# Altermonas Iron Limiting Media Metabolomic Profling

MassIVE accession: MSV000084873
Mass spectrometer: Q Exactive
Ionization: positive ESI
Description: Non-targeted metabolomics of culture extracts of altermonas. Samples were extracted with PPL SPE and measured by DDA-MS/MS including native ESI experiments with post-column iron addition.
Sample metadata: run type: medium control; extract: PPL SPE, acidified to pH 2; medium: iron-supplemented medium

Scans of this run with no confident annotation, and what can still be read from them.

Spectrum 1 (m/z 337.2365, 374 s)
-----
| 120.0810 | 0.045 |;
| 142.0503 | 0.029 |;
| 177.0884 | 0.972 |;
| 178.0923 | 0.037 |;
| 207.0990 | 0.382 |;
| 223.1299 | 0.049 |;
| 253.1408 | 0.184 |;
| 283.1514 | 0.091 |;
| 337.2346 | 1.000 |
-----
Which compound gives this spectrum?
Fragments: 253.1408 C12H22NaO4+, 223.1299 C11H20NaO3+, 207.0990 C10H16NaO3+, 177.0884 C9H14NaO2+. Tentative composition C18H34NaO4+. Estimated probability 0.62.

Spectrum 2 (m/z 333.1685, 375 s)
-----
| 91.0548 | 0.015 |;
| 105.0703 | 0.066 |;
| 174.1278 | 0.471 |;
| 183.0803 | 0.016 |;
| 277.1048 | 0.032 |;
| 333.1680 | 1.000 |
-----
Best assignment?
Tentative composition C17H26NaO5+. This ion alone may not settle the call.

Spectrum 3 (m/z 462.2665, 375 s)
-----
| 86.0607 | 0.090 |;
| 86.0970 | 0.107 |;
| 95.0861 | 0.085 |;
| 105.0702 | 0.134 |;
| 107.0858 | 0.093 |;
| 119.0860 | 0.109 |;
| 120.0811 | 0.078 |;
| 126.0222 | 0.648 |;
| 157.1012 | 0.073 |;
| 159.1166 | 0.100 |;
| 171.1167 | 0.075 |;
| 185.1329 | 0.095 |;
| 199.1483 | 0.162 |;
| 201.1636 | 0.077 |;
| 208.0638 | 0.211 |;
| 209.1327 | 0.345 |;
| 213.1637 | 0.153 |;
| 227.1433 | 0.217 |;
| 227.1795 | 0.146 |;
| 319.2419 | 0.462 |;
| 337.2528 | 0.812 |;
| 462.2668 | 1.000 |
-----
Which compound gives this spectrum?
Peaks explained: 337.2528 C24H33O+, 319.2419 C24H31+, 126.0222 C2H8NO3S+. Tentative composition C26H40NO4S+. Estimated probability 0.64.

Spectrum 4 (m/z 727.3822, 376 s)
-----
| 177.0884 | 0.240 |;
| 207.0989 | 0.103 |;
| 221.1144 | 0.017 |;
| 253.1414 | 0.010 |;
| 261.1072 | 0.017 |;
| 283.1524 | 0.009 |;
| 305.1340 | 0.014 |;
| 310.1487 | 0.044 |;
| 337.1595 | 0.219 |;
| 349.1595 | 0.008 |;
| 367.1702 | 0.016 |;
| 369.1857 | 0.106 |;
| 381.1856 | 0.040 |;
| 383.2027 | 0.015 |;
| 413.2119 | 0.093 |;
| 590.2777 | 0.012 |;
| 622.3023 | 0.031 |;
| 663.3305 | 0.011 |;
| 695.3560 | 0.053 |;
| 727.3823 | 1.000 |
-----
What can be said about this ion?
Peaks explained: 695.3560 C26H48N12NaO9+, 622.3023 C23H41N11NaO8+. Tentative composition C27H52N12NaO10+. Estimated probability 0.52.
Structure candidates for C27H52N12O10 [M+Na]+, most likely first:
COCN(COC)c1nc(N(COC)COC)nc(N(COC)CN(COC)c2nc(N(COC)COC)nc(N(COC)COC)n2)n1 (0.46)
not listed (0.54)

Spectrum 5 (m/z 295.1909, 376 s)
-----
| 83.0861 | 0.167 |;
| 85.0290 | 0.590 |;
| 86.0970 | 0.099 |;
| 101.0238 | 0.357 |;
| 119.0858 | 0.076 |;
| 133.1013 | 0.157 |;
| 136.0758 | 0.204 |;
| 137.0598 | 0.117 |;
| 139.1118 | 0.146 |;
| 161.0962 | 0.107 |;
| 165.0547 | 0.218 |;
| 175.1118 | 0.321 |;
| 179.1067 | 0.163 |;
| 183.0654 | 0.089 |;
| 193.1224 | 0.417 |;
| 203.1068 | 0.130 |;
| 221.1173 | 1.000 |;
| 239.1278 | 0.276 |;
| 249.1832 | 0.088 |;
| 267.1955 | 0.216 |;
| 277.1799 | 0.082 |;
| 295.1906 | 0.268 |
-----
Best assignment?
Fragment formulas: 221.1173 C13H17O3+, 193.1224 C12H17O2+, 101.0238 C4H5O3+, 85.0290 C4H5O2+. Likely formula C17H26O4 ([M+H]+, ion C17H27O4+). Estimated probability 0.84.

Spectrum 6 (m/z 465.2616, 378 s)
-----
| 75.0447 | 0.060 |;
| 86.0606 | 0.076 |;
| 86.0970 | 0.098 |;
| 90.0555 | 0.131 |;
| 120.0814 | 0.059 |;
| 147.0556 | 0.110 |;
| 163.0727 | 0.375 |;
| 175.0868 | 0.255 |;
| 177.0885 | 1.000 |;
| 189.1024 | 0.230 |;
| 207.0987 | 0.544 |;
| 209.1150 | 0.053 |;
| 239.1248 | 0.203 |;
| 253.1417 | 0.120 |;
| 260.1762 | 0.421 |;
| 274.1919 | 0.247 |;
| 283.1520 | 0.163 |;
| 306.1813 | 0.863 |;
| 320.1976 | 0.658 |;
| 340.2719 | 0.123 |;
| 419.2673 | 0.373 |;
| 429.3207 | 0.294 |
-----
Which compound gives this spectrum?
Tentative composition C22H42O8P+. A better scan would help confirm this.

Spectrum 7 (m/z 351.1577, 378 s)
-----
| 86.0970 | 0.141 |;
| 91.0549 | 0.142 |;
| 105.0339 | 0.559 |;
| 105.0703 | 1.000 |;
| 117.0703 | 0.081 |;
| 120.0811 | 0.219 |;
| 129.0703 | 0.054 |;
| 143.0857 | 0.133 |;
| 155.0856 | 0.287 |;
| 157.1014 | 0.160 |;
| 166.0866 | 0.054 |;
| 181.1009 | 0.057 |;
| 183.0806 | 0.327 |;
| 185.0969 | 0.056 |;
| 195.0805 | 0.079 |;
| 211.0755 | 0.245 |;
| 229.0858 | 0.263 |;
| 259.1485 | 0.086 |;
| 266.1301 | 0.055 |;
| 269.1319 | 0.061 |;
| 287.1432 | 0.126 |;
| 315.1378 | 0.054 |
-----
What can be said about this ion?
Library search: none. Ranked ion formulas (unconfirmed): C14H27N2O6S+ (score 0.29, explains 100%). Small ions: 157.1014 C12H13+, 155.0856 C12H11+, 143.0857 C11H11+, 120.0811 C8H10N+, 117.0703 C9H9+, 105.0703 C8H9+, 91.0549 C7H7+, 86.0970 C5H12N+. Possible markers: 120.0811 (phenylalanine immonium).

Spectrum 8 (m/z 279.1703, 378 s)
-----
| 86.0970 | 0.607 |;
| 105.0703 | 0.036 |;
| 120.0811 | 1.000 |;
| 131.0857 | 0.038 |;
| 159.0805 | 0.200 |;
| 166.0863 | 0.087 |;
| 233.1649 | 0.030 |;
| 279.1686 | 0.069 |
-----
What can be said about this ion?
Fragment formulas: 120.0811 C8H10N+, 86.0970 C5H12N+. Tentatively H-Phe-Leu-OH, CC(C)CC(NC(=O)C(N)Cc1ccccc1)C(=O)O or a related isomer (C15H22N2O3, [M+H]+). Class: Carboxylic acids and derivatives. Estimated probability 0.53.

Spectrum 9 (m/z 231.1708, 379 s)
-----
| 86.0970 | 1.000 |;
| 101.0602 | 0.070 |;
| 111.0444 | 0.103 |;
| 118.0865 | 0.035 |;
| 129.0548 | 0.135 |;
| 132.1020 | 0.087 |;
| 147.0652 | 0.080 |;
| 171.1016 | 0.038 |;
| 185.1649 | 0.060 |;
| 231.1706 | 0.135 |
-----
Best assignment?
Assigned ions: 129.0548 C6H9O3+, 86.0970 C5H12N+. Tentatively H-Ile-Val-OH, CCC(C)C(N)C(=O)NC(C(=O)O)C(C)C or a related isomer (C11H22N2O3, [M+H]+). Class: Carboxylic acids and derivatives. Estimated probability 0.54.
Structure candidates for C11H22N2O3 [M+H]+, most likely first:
H-Ile-Val-OH, CCC(C)C(N)C(=O)NC(C(=O)O)C(C)C (0.25)
Leucylvaline, CC(C)CC(N)C(=O)NC(C(=O)O)C(C)C (0.06)
not listed (0.69)

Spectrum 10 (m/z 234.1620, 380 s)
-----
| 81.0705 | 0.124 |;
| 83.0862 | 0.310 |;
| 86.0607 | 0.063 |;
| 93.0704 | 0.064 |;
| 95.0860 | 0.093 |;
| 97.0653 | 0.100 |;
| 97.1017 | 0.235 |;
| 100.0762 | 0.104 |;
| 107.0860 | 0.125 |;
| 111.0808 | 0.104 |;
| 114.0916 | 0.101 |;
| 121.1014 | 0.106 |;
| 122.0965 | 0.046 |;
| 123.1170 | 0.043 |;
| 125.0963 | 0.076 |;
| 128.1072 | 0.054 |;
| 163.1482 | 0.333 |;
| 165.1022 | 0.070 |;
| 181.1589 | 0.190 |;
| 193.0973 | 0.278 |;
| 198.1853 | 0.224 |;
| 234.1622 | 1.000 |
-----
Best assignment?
Fragments: 198.1853 C12H24NO+, 97.1017 C7H13+, 83.0862 C6H11+. Tentative composition C12H25ClNO+. Estimated probability 0.79.

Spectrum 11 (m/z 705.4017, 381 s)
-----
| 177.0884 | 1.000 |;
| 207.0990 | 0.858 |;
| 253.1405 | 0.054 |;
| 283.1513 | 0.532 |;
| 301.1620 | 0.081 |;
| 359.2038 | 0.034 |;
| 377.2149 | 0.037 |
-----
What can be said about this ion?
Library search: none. Ranked ion formulas (unconfirmed): C33H62NaO14+ (score 0.29, explains 100%).

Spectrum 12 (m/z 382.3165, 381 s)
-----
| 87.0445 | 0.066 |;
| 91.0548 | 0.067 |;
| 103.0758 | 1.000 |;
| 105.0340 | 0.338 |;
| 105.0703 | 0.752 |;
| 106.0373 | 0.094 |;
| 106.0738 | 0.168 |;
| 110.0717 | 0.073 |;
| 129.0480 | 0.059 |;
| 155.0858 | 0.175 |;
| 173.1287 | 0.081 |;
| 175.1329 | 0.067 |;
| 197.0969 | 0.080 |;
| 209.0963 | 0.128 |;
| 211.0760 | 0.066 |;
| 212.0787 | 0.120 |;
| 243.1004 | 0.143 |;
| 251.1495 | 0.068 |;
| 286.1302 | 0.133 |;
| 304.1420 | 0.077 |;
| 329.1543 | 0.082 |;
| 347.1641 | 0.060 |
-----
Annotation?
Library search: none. No confident formula. Small ions: 173.1287 C8H17N2O2+, 155.0858 C12H11+, 105.0703 C8H9+, 103.0758 C5H11O2+, 91.0548 C7H7+, 87.0445 C4H7O2+.

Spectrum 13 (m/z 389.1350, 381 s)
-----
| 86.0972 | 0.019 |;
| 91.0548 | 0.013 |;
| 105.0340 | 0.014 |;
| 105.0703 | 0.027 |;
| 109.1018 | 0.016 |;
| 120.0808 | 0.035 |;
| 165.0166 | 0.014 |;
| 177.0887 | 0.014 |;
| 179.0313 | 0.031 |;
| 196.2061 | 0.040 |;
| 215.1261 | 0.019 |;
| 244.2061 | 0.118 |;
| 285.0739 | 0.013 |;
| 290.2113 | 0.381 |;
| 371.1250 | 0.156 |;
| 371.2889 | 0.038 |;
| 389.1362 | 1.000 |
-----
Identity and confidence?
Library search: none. No confident formula. Losses from the precursor: H2O to 371.1250. Small ions: 120.0808 C8H10N+, 105.0703 C8H9+.

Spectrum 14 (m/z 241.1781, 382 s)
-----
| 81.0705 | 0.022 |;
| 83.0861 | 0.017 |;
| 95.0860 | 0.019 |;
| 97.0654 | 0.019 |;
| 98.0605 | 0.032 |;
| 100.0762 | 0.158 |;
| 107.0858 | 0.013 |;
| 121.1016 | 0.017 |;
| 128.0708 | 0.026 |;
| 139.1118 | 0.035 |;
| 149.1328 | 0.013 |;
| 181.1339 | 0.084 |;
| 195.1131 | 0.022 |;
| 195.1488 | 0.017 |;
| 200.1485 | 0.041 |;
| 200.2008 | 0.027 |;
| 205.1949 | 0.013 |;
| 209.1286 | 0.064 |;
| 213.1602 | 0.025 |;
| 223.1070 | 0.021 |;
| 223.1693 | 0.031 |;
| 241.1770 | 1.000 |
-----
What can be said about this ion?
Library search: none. No confident formula. Small ions: 139.1118 C9H15O+.

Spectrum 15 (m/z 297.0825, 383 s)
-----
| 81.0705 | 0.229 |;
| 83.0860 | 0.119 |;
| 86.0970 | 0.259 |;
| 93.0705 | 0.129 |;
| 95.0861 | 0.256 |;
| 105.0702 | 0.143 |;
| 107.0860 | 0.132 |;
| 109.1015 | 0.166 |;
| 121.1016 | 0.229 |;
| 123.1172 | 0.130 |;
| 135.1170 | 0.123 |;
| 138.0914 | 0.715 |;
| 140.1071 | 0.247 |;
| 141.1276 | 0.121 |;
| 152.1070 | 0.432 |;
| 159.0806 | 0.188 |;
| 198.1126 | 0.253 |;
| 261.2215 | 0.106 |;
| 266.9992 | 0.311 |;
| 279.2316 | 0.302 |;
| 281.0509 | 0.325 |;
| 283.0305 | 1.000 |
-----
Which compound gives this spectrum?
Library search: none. No confident formula. Small ions: 95.0861 C7H11+, 93.0705 C7H9+, 86.0970 C5H12N+, 83.0860 C6H11+, 81.0705 C6H9+. Possible markers: 86.0970 (leucine or isoleucine immonium).
